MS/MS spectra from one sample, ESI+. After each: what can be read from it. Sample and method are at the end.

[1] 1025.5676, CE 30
72.081/2 C4H10N+
86.097/3 C5H12N+
98.061/5 C5H8NO+
113.949/4
120.081/23 C8H10N+
126.055/6 C6H8NO2+
148.060/3 C5H10NO4+
167.118/4 C9H15N2O+
195.113/6 C10H15N2O2+
209.092/4 C10H13N2O3+
217.134/16 C13H17N2O+
233.165/3 C14H21N2O+
245.113/6 C10H17N2O5+
245.128/16 C14H17N2O2+
342.181/15 C19H24N3O3+
355.161/4
358.212/5 C20H28N3O3+
427.270/8
455.265/14
472.292/7
486.271/5
555.329/4
583.324/21
653.403/2
682.392/4
781.461/20
827.430/41 C40H59N8O11+
1025.566/100 precursor
Interpretation: Tentative composition C50H77N10O13+. (p = 0.55).

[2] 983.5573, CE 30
70.066/87 C4H8N+
72.081/13 C4H10N+
98.061/4 C5H8NO+
126.055/5 C6H8NO2+
140.071/7 C7H10NO2+
169.134/49 C9H17N2O+
184.108/9 C8H14N3O2+
185.092/7 C8H13N2O3+
195.113/7 C10H15N2O2+
197.129/53 C10H17N2O2+
212.103/11 C9H14N3O3+
230.113/7 C9H16N3O4+
254.161/9 C11H20N5O2+
263.139/50 C14H19N2O3+
292.129/5 C14H18N3O4+
296.197/33 C15H26N3O3+
310.140/5 C14H20N3O5+
360.192/100 C19H26N3O4+
367.271/5 C19H35N4O3+
381.213/7
395.266/7
408.225/6 C19H30N5O5+
409.208/10
507.293/8
525.303/8
606.361/12
624.372/50
983.557/65 precursor
Interpretation: C48H75N10O12+; most likely C48H74N10O12 as [M+H]+. No structure assigned. Class: Polypeptides. (p = 0.80).

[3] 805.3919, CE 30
70.066/64 C4H8N+
72.081/5 C4H10N+
84.045/5 C4H6NO+
98.060/6 C5H8NO+
101.071/8 C4H9N2O+
104.053/5 C4H10NS+
115.087/11 C5H11N2O+
118.086/7 C5H12NO2+
126.055/8 C6H8NO2+
195.113/5
198.124/6 C9H16N3O2+
206.100/5
226.118/22 C10H16N3O3+
251.121/9
313.150/5
315.166/5 C13H23N4O5+
323.171/9
428.214/5 C18H30N5O7+
430.229/14
527.283/100
805.391/36 precursor
Interpretation: C37H57N8O10S+; most likely C37H56N8O10S as [M+H]+. No structure assigned. (p = 0.78).
Candidates for C37H56N8O10S [M+H]+, with the chance of each: 0.10 CSCCC(N)C(=O)NC(Cc1ccccc1)C(=O)N1CCCC1C(=O)N1CCCC1C(=O)NC(CCC(N)=O)C(=O)NC(CO)C(=O)NC(C(=O)O)C(C)C (in silico) | 0.90 none of these

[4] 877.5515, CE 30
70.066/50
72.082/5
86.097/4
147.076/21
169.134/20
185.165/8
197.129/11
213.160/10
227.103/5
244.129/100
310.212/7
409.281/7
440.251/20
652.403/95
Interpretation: Small ions: 169.134 C9H17N2O+, 147.076 C5H11N2O3+.

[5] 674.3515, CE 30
70.066/100 C4H8N+
98.061/4 C5H8NO+
115.087/6 C5H11N2O+
120.081/29 C8H10N+
126.055/5 C6H8NO2+
217.134/20 C13H17N2O+
226.118/13 C10H16N3O3+
245.128/10 C14H17N2O2+
403.268/13
430.230/11 C18H32N5O7+
527.282/16 C23H39N6O8+
546.326/12
629.364/9
674.347/39 precursor
Interpretation: [M+H]+ of C32H47N7O9; a weak lead is CC(C)C(NC(=O)C(CO)NC(=O)C(CCC(N)=O)NC(=O)C1CCCN1C(=O)C1CCCN1C(=O)C(N)Cc1ccccc1)C(=O)O or something close to it. Class: Polypeptides. (p = 0.67).
Candidates for C32H47N7O9 [M+H]+, with the chance of each: 0.67 CC(C)C(NC(=O)C(CO)NC(=O)C(CCC(N)=O)NC(=O)C1CCCN1C(=O)C1CCCN1C(=O)C(N)Cc1ccccc1)C(=O)O | 0.33 none of these

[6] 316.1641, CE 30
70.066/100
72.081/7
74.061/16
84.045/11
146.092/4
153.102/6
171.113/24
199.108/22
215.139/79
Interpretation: Small ions: 171.113 C8H15N2O2+, 153.102 C8H13N2O+.

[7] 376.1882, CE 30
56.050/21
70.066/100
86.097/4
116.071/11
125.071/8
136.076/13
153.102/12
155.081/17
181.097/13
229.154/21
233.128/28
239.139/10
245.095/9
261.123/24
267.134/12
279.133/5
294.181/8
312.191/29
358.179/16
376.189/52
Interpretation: Small ions: 155.081 C7H11N2O2+, 153.102 C8H13N2O+, 136.076 C8H10NO+, 125.071 C6H9N2O+, 116.071 C5H10NO2+.

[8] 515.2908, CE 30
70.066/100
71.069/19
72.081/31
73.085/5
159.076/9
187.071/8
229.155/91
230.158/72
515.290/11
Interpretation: The ion is C23H40N5O8+. The selected precursor is its M+1 isotope peak. (p = 0.96).

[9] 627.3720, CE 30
70.066/82 C4H8N+
72.081/7 C4H10N+
86.097/18 C5H12N+
169.133/13 C9H17N2O+
171.113/4 C8H15N2O2+
183.149/23 C10H19N2O+
197.128/16 C10H17N2O2+
199.107/5 C9H15N2O3+
211.144/13 C11H19N2O2+
215.139/5 C10H19N2O3+
217.118/28 C9H17N2O4+
292.202/6 C16H26N3O2+
294.181/5 C15H24N3O3+
310.212/4
312.191/14 C15H26N3O4+
318.165/10 C13H24N3O6+
411.260/21
627.371/100 precursor
Interpretation: [M+H]+ of C29H50N6O9; a weak lead is CCC(C)C(NC(=O)C1CCCN1C(=O)C(N)C(C)C)C(=O)NC(C(=O)N1CCCC1C(=O)NC(C(=O)O)C(C)O)C(C)O or something close to it. Class: Polypeptides. (p = 0.52).
Candidates for C29H50N6O9 [M+H]+, with the chance of each: 0.12 CCC(C)C(NC(=O)C1CCCN1C(=O)C(N)C(C)C)C(=O)NC(C(=O)N1CCCC1C(=O)NC(C(=O)O)C(C)O)C(C)O | 0.03 CC(C)CC(NC(=O)C1CCCN1C(=O)C(N)C(C)C)C(=O)NC(C(=O)N1CCCC1C(=O)NC(C(=O)O)C(C)O)C(C)O (in silico) | 0.85 none of these

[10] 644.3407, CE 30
70.066/100 C4H8N+
86.097/17 C5H12N+
120.081/14 C8H10N+
127.087/37 C6H11N2O+
133.061/9 C4H9N2O3+
155.081/39 C7H11N2O2+
183.149/76 C10H19N2O+
211.144/38 C11H19N2O2+
217.133/8 C13H17N2O+
245.128/4 C14H17N2O2+
246.145/8 C10H20N3O4+
256.144/5 C15H18N3O+
284.139/10 C16H18N3O2+
302.150/5 C16H20N3O3+
326.171/5 C15H24N3O5+
343.197/61 C15H27N4O5+
399.202/5 C20H31O8+
490.267/5 C24H36N5O6+
512.286/11 C27H38N5O5+
644.340/92 precursor
Interpretation: C31H46N7O8+; most likely C31H45N7O8 as [M+H]+. No structure assigned. (p = 0.85).

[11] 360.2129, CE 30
72.081/49 C4H10N+
84.045/4 C4H6NO+
86.097/100 C5H12N+
102.055/7 C4H8NO2+
132.102/5 C6H14NO2+
148.060/9 C5H10NO4+
183.113/8 C9H15N2O2+
185.165/29 C10H21N2O+
197.128/4 C10H17N2O2+
201.123/14 C9H17N2O3+
213.160/29 C11H21N2O2+
215.139/11 C10H19N2O3+
229.118/28 C10H17N2O4+
243.134/26 C11H19N2O4+
247.129/10 C10H19N2O5+
360.213/11 precursor
Interpretation: C16H30N3O6+; most likely C16H29N3O6 as [M+H]+. No structure assigned. (p = 0.96).
Candidates for C16H29N3O6 [M+H]+, with the chance of each: 0.07 Val-Glu-Ile, CCC(C)C(NC(=O)C(CCC(=O)O)NC(=O)C(N)C(C)C)C(=O)O | 0.03 Glu-Val-Ile, CCC(C)C(NC(=O)C(NC(=O)C(N)CCC(=O)O)C(C)C)C(=O)O | 0.90 none of these

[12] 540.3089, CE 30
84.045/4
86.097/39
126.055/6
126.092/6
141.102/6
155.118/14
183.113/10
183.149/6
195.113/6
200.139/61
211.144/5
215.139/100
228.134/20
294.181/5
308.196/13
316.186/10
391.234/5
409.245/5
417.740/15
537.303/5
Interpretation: Small ions: 155.118 C8H15N2O+, 141.102 C7H13N2O+, 126.092 C7H12NO+, 126.055 C6H8NO2+, 86.097 C5H12N+.

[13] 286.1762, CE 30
70.066/27 C4H8N+
72.081/39 C4H10N+
116.071/100 C5H10NO2+
143.118/17 C7H15N2O+
171.113/12 C8H15N2O2+
187.108/23 C8H15N2O3+ (loss of C5H9NO)
Interpretation: [M+H]+ of C13H23N3O4; a weak lead is Ala-Val-Pro, CC(N)C(=O)NC(C(=O)N1CCCC1C(=O)O)C(C)C or something close to it. Class: Carboxylic acids and derivatives. (p = 0.51).
Candidates for C13H23N3O4 [M+H]+, with the chance of each: 0.51 Ala-Val-Pro, CC(N)C(=O)NC(C(=O)N1CCCC1C(=O)O)C(C)C | 0.04 Val-Ala-Pro, CC(NC(=O)C(N)C(C)C)C(=O)N1CCCC1C(=O)O | 0.04 CC(C)CC(N)C(=O)NCC(=O)N1CCCC1C(=O)O | 0.41 none of these

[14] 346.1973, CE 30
55.055/5 C4H7+
72.081/100 C4H10N+
84.045/14 C4H6NO+
86.097/12 C5H12N+
102.055/15 C4H8NO2+
118.086/79 C5H12NO2+
138.091/9 C8H12NO+
155.118/4 C8H15N2O+
156.102/8 C8H14NO2+
183.113/53 C9H15N2O2+
185.165/6 C10H21N2O+
201.123/51 C9H17N2O3+
211.108/16 C10H15N2O3+
213.160/6 C11H21N2O2+
229.118/28 C10H17N2O4+
328.186/12 C15H26N3O5+ (loss of H2O)
346.197/7 precursor
Interpretation: [M+H]+ of C15H27N3O6; a weak lead is Glu-Val-Val, CC(C)C(NC(=O)C(NC(=O)C(N)CCC(=O)O)C(C)C)C(=O)O or something close to it. Class: Polypeptides. (p = 0.59).
Candidates for C15H27N3O6 [M+H]+, with the chance of each: 0.59 Glu-Val-Val, CC(C)C(NC(=O)C(NC(=O)C(N)CCC(=O)O)C(C)C)C(=O)O | 0.41 none of these

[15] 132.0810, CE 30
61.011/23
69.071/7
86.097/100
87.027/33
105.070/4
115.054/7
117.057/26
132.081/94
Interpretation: Tentative composition C9H10N+. Some main peaks are unassigned, so the spectrum may be mixed.

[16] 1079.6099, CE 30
86.097/13 C5H12N+
98.060/3 C5H8NO+
119.954/5
126.055/6 C6H8NO2+
126.091/4 C7H12NO+
167.118/3 C9H15N2O+
183.149/8 C10H19N2O+
195.113/4 C10H15N2O2+
200.139/8 C9H18N3O2+
211.144/6 C11H19N2O2+
215.139/7 C10H19N2O3+
228.134/3 C10H18N3O3+
230.113/3 C9H16N3O4+
294.181/4 C15H24N3O3+
308.197/10 C16H26N3O3+
312.192/2 C15H26N3O4+
365.218/2 C18H29N4O4+
391.234/5
409.244/6
537.303/4
610.356/3
620.340/5
638.351/6
764.428/3
834.470/2
852.482/25 C39H66N9O12+
865.478/10 C39H65N10O12+
1079.609/100 precursor
Interpretation: [M+H]+ of C49H82N12O15; a weak lead is CCC(C)C(NC(=O)C(N)CC(N)=O)C(=O)N1CCCC1C(=O)N1CCCC1C(=O)NC(CC(C)C)C(=O)NC(C(=O)NC(CCC(N)=O)C(=O)NC(C(=O)N1CCCC1C(=O)NC(C(=O)O)C(C)C)C(C)O)C(C)O or something close to it. (p = 0.51).
Candidates for C49H82N12O15 [M+H]+, with the chance of each: 0.29 CCC(C)C(NC(=O)C(N)CC(N)=O)C(=O)N1CCCC1C(=O)N1CCCC1C(=O)NC(CC(C)C)C(=O)NC(C(=O)NC(CCC(N)=O)C(=O)NC(C(=O)N1CCCC1C(=O)NC(C(=O)O)C(C)C)C(C)O)C(C)O | 0.71 none of these

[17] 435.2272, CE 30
56.050/31 C3H6N+
70.066/27 C4H8N+
72.081/18 C4H10N+
74.024/5 C2H4NO2+
74.061/15 C3H8NO+
86.097/31 C5H12N+
109.102/5 C8H13+
124.112/20 C8H14N+
129.102/6 C6H13N2O+
130.032/11 C5H8NOS+
136.076/6 C8H10NO+
141.102/18 C7H13N2O+
148.043/6 C5H10NO2S+
152.107/10 C9H14NO+
166.053/32 C5H12NO3S+
169.133/79 C9H17N2O+
197.128/12 C10H17N2O2+
233.132/100 C10H21N2O2S+
254.150/8 C12H20N3O3+
261.127/60 C11H21N2O3S+
263.139/6
279.134/7
298.176/32 C14H24N3O4+
318.148/17 C13H24N3O4S+
371.229/7 C17H31N4O5+ (loss of CH4OS)
389.221/5 C17H33N4O4S+ (loss of CH2O2)
417.216/10 C18H33N4O5S+ (loss of H2O)
435.227/89 precursor
Interpretation: C18H35N4O6S+; most likely C18H34N4O6S as [M+H]+. No structure assigned. (p = 0.72).

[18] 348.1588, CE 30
56.050/7 C3H6N+
70.066/20 C4H8N+
74.061/10 C3H8NO+
101.071/14 C4H9N2O+
104.053/8 C4H10NS+
113.071/7 C5H9N2O+
116.071/100 C5H10NO2+
157.097/68 C7H13N2O2+
205.100/49 C8H17N2O2S+
233.095/39 C9H17N2O3S+
Interpretation: [M+H]+ of C14H25N3O5S; a weak lead is Thr-Met-Pro, CSCCC(NC(=O)C(N)C(C)O)C(=O)N1CCCC1C(=O)O or something close to it. Class: Carboxylic acids and derivatives. (p = 0.52).
Candidates for C14H25N3O5S [M+H]+, with the chance of each: 0.52 Thr-Met-Pro, CSCCC(NC(=O)C(N)C(C)O)C(=O)N1CCCC1C(=O)O | 0.48 none of these

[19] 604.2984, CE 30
70.066/100 C4H8N+
72.081/34 C4H10N+
116.071/20 C5H10NO2+
136.076/42 C8H10NO+
169.134/37 C9H17N2O+
197.128/25 C10H17N2O2+
227.102/25 C10H15N2O4+
233.128/23 C13H17N2O2+
261.123/24 C14H17N2O3+
326.171/19 C15H24N3O5+
342.181/7 C19H24N3O3+
360.191/8 C19H26N3O4+
489.234/18 C24H33N4O7+
604.298/59 precursor
Interpretation: Likely beta-casochemotide-1, CC(C)C(NC(=O)C1CCCN1C(=O)C(N)Cc1ccc(O)cc1)C(=O)NC(CCC(=O)O)C(=O)N1CCCC1C(=O)O or a close isomer (C29H41N5O9, [M+H]+). Class: Polypeptides. (p = 0.77).
Candidates for C29H41N5O9 [M+H]+, with the chance of each: 0.77 beta-casochemotide-1, CC(C)C(NC(=O)C1CCCN1C(=O)C(N)Cc1ccc(O)cc1)C(=O)NC(CCC(=O)O)C(=O)N1CCCC1C(=O)O | 0.23 none of these
